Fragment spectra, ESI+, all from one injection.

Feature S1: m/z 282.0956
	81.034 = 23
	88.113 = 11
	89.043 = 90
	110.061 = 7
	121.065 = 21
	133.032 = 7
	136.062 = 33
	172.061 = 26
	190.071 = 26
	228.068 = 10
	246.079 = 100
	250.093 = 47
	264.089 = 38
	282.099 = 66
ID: Small ions: 121.065 C8H9O+, 110.061 C6H8NO+, 88.113 C5H14N+, 81.034 C5H5O+. Eluted at 27 s.

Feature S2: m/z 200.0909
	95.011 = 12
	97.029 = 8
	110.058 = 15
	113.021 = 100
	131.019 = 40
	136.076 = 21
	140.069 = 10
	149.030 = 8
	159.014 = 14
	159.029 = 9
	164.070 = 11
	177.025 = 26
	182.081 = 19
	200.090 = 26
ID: Losses from the precursor: H2O to 182.081, 2 H2O to 164.070, CH2O2 + H2O to 136.076. Best ion formula, uncertain: C9H14NO4+. This ion alone may not settle the call. Some main peaks are unassigned, so the spectrum may be mixed. Eluted at 18 s.

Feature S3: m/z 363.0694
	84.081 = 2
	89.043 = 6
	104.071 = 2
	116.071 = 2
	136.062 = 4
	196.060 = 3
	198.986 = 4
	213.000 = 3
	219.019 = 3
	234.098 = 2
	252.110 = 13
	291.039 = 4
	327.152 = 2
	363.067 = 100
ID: Small ions: 116.071 C5H10NO2+, 104.071 C4H10NO2+, 84.081 C5H10N+. Eluted at 19 s.

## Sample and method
Sample origin: Mus musculus
Instrument: Q Exactive
Study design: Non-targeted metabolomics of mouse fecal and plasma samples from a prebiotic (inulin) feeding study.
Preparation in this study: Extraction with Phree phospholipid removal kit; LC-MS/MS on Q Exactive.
Extract: Phree phospholipid removal kit
Treatment: inulin prebiotic
Material: feces
Data set: Plasma and Fecal Samples
Tags: metabolomics, plasma
